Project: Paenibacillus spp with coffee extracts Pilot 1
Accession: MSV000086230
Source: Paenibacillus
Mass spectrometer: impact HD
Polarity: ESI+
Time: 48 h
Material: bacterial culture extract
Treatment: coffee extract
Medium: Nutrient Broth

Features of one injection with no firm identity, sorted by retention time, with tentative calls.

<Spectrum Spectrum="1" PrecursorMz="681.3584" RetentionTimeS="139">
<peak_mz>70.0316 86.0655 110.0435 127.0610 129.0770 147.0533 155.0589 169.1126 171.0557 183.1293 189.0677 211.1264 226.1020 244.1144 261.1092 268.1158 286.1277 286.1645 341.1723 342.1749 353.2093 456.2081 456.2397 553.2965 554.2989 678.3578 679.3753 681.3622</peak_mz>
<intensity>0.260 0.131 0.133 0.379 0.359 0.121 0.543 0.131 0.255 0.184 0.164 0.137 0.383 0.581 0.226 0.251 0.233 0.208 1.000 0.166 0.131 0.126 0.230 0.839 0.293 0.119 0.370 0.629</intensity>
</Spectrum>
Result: Formula: undetermined. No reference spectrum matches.

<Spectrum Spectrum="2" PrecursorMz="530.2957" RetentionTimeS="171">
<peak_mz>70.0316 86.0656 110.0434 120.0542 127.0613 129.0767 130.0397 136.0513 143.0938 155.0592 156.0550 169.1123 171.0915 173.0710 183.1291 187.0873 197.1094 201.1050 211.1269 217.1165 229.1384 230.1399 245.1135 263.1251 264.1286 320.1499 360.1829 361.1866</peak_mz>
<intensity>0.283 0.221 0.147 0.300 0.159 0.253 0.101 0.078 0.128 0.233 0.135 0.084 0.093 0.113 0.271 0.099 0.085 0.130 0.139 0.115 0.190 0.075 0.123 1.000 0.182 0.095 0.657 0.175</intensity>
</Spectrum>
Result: Low-mass fragments fit 171.0915 C11H11N2+, 156.0550 C9H6N3+, 130.0397 C7H4N3+. Formula: undetermined. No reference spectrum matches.

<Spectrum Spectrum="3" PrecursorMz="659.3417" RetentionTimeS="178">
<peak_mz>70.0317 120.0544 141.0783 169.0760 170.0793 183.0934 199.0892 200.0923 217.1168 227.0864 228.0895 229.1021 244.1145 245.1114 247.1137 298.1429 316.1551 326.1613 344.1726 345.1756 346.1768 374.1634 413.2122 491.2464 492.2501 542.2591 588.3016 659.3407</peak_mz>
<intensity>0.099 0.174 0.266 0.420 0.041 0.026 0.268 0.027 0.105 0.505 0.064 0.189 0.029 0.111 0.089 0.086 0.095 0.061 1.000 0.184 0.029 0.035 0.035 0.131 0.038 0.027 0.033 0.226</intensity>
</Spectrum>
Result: Best ion formula, uncertain: C32H47N6O9+. The call may need more than this one scan. Estimated probability 0.72.
Ranked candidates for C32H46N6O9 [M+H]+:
CC(N)C(=O)N1CCCC1C(=O)NC(Cc1ccccc1)C(=O)N1CCCC1C(=O)NC(CCC(=O)O)C(=O)NC(C(=O)O)C(C)C (in silico) (0.15)
not listed (0.85)
Peaks:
169.0760: C11H9N2+
245.1114: C8H15N5O4+•
247.1137: C7H15N6O4+
298.1429: C18H20NO3+
344.1726: C17H22N5O3+
491.2464: C19H35N6O9+
659.3407: C32H47N6O9+ (precursor)

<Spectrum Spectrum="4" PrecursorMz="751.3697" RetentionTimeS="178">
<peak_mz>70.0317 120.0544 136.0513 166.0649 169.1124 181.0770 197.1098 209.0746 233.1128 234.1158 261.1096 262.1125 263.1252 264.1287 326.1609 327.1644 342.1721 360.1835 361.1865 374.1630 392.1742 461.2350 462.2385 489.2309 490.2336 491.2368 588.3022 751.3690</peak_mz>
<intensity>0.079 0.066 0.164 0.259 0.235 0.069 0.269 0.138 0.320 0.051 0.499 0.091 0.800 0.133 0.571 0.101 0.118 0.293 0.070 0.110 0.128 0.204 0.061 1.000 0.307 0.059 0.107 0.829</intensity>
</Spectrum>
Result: Best ion formula, uncertain: C38H51N6O10+. The call may need more than this one scan. Estimated probability 0.58.
Ranked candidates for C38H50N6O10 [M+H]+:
CC(C)C(NC(=O)C1CCCN1C(=O)C(N)Cc1ccc(O)cc1)C(=O)NC(CCC(=O)O)C(=O)N1CCCC1C(=O)NC(Cc1ccccc1)C(=O)O (0.42)
not listed (0.58)
Peaks:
136.0513: C6H6N3O+
166.0649: C12H8N+
181.0770: C12H9N2+
233.1128: C9H17N2O5+
261.1096: C11H13N6O2+
263.1252: C11H15N6O2+
342.1721: C21H20N5+
461.2350: C18H33N6O8+
489.2309: C19H33N6O9+
588.3022: C29H42N5O8+
751.3690: C38H51N6O10+ (precursor)

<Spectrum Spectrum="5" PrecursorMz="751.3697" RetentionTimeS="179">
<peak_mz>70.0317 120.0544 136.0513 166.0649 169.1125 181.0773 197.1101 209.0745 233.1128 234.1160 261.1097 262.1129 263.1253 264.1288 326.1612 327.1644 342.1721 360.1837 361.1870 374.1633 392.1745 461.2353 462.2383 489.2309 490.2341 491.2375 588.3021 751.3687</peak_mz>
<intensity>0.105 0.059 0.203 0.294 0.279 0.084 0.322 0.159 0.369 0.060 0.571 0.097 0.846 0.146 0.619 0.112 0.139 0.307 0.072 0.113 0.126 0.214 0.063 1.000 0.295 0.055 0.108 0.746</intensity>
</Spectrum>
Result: Best ion formula, uncertain: C38H51N6O10+. The call may need more than this one scan. Estimated probability 0.61.
Ranked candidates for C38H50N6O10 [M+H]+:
CC(C)C(NC(=O)C1CCCN1C(=O)C(N)Cc1ccc(O)cc1)C(=O)NC(CCC(=O)O)C(=O)N1CCCC1C(=O)NC(Cc1ccccc1)C(=O)O (0.42)
not listed (0.58)
Peaks:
136.0513: C6H6N3O+
166.0649: C12H8N+
233.1128: C9H17N2O5+
261.1097: C11H13N6O2+
263.1253: C11H15N6O2+
342.1721: C21H20N5+
461.2353: C18H33N6O8+
489.2309: C19H33N6O9+
588.3021: C29H42N5O8+
751.3687: C38H51N6O10+ (precursor)

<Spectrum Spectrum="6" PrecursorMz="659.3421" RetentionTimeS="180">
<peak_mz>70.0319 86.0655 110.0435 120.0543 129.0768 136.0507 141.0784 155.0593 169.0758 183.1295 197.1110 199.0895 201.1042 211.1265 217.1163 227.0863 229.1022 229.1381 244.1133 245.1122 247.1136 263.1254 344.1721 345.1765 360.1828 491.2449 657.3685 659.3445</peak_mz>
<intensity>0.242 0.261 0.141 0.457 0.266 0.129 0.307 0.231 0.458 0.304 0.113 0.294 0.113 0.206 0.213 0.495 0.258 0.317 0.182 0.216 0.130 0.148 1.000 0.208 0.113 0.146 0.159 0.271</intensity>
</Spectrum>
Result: Best ion formula, uncertain: C32H47N6O9+. The call may need more than this one scan. Estimated probability 0.74.
Ranked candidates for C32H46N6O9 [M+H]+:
CC(N)C(=O)N1CCCC1C(=O)NC(Cc1ccccc1)C(=O)N1CCCC1C(=O)NC(CCC(=O)O)C(=O)NC(C(=O)O)C(C)C (in silico) (0.15)
not listed (0.85)
Peaks:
136.0507: C6H6N3O+
169.0758: C11H9N2+
263.1254: C11H15N6O2+
360.1828: C21H22N5O+
659.3445: C32H47N6O9+ (precursor)

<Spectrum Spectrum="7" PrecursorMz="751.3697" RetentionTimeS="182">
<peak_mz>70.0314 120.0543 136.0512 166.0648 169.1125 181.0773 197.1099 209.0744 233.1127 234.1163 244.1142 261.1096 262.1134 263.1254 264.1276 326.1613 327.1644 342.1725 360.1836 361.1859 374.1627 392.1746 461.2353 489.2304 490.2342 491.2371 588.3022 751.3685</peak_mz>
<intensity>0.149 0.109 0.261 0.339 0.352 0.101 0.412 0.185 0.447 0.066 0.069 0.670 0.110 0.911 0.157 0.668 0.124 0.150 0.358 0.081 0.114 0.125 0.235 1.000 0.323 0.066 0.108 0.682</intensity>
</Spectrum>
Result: Best ion formula, uncertain: C38H51N6O10+. The call may need more than this one scan. Estimated probability 0.55.
Ranked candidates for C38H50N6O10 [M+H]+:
CC(C)C(NC(=O)C1CCCN1C(=O)C(N)Cc1ccc(O)cc1)C(=O)NC(CCC(=O)O)C(=O)N1CCCC1C(=O)NC(Cc1ccccc1)C(=O)O (0.42)
not listed (0.58)
Peaks:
136.0512: C6H6N3O+
166.0648: C12H8N+
233.1127: C9H17N2O5+
244.1142: C6H18N3O7+
261.1096: C11H13N6O2+
263.1254: C11H15N6O2+
392.1746: C26H22N3O+
461.2353: C18H33N6O8+
489.2304: C19H33N6O9+
588.3022: C29H42N5O8+
751.3685: C38H51N6O10+ (precursor)

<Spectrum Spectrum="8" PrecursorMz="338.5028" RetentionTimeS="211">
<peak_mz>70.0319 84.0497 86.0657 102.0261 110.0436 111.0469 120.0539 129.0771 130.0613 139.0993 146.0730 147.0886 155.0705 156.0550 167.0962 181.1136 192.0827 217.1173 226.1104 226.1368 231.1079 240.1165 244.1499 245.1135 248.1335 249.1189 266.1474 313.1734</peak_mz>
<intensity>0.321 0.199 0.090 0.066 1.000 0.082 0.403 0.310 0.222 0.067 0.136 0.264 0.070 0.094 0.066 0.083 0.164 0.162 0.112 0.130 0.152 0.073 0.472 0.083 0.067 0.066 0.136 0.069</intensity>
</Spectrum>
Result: Formula: undetermined. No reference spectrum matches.

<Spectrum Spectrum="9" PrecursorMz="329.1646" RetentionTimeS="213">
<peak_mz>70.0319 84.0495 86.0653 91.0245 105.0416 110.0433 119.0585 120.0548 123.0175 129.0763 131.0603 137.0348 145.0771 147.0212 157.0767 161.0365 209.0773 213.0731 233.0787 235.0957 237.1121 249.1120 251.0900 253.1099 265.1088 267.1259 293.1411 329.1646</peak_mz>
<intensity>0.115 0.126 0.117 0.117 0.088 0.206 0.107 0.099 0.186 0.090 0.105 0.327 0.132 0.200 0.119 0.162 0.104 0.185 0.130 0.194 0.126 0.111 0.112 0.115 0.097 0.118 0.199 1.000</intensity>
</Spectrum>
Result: Low-mass fragments fit 131.0603 C8H7N2+. Formula: undetermined. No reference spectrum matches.

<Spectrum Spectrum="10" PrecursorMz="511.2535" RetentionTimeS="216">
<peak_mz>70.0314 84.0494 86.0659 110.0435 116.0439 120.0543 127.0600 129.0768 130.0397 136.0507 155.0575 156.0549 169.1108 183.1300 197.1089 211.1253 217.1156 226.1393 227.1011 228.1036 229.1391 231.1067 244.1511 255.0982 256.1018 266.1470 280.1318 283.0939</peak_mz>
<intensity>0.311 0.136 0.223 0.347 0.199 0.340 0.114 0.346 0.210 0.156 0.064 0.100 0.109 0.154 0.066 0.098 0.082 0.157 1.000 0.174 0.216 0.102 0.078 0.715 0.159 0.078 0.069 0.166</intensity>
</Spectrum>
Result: Low-mass fragments fit 156.0549 C9H6N3+, 130.0397 C7H4N3+. Formula: undetermined. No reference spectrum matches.

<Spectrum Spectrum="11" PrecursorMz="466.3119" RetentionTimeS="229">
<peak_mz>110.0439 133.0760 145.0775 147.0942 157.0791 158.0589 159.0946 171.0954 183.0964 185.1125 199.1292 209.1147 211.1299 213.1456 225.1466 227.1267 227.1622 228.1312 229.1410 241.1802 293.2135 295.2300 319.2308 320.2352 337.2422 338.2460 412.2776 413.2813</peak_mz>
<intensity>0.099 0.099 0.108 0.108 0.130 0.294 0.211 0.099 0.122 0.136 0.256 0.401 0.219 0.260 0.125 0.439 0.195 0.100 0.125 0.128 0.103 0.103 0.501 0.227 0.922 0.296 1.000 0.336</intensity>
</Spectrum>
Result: Mass differences fit 3 H2O to 412.2776. Low-mass fragments fit 133.0760 C8H9N2+. Formula: undetermined. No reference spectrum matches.

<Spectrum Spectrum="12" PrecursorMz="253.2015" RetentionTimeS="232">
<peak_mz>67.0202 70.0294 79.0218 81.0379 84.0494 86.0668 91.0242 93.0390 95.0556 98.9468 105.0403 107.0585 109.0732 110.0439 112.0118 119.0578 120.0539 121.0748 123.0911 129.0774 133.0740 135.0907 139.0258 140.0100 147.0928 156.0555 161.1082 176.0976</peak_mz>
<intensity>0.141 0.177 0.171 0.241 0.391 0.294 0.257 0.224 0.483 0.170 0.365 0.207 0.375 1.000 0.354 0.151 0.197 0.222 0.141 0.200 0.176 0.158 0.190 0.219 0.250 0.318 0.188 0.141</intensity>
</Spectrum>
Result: Low-mass fragments fit 123.0911 C7H11N2+, 70.0294 C3H4NO+. Formula: undetermined. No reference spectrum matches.

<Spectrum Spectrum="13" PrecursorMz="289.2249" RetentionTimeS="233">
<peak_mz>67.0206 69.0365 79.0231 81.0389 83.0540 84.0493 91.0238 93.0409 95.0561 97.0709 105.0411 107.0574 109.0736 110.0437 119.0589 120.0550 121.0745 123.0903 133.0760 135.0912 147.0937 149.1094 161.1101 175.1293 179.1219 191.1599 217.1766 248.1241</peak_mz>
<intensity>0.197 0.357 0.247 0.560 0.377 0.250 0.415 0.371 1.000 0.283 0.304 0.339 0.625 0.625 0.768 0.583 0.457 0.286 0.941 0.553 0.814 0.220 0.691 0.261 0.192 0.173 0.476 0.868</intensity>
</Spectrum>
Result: Formula: undetermined. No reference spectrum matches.

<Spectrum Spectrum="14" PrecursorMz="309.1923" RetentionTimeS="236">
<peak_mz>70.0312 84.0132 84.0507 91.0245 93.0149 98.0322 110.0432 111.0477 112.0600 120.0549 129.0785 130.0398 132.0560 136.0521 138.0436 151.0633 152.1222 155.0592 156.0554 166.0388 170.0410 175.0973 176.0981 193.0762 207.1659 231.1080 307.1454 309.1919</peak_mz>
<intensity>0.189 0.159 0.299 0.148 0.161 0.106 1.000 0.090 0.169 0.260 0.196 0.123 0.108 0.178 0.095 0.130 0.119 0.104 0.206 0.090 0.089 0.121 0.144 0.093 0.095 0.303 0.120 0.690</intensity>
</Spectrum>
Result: Formula: undetermined. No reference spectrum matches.

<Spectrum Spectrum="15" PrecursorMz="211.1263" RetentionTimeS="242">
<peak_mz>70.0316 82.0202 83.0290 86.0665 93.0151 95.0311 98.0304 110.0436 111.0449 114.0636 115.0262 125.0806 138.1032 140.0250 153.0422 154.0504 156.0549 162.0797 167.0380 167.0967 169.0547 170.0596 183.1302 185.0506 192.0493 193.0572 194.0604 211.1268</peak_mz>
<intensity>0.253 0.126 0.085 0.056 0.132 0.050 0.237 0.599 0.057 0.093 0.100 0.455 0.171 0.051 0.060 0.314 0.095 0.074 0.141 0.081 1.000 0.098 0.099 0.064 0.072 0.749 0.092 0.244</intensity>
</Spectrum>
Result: Formula: undetermined. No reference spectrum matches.

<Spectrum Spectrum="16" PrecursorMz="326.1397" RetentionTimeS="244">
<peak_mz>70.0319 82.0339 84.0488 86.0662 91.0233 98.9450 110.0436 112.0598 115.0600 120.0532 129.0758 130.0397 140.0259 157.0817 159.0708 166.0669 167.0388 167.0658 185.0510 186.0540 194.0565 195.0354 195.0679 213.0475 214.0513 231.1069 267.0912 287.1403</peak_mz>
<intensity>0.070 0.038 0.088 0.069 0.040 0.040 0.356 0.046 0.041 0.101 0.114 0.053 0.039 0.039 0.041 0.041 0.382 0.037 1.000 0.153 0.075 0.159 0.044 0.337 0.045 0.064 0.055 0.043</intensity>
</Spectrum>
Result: Best ion formula, uncertain: C19H20NO4+. This scan alone may not settle the call. Some main peaks are unassigned, so the spectrum may be mixed.

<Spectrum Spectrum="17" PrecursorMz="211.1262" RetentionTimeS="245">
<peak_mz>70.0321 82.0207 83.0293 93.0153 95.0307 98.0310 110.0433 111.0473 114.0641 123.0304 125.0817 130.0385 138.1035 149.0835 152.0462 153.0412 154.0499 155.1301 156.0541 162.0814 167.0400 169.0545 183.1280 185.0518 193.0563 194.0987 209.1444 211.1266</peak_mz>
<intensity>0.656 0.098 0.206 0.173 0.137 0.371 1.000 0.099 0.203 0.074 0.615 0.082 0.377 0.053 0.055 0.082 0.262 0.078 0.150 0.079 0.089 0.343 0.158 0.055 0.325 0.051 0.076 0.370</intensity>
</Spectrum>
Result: Formula: undetermined. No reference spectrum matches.

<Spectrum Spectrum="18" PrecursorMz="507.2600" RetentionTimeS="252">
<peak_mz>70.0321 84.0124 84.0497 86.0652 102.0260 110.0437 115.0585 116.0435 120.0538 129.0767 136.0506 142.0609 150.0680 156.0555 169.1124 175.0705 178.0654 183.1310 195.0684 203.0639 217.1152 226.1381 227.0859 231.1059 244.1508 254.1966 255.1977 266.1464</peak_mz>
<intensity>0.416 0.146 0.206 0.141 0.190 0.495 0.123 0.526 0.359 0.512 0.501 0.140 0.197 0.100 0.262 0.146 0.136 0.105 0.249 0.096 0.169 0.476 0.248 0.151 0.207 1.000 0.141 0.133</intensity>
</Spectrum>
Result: Low-mass fragments fit 156.0555 C9H6N3+, 142.0609 C5H8N3O2+. Formula: undetermined. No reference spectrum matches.

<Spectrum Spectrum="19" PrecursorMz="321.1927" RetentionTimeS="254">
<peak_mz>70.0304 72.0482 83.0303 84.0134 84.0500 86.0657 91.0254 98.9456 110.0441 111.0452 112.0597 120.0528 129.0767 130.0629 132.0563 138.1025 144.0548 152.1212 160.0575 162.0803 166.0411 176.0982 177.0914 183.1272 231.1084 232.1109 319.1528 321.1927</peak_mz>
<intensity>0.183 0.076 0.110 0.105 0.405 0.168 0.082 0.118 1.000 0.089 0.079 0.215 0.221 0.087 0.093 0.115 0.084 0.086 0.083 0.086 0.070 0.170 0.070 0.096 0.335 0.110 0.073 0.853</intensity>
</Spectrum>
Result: Low-mass fragments fit 138.1025 C7H12N3+. Formula: undetermined. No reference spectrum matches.
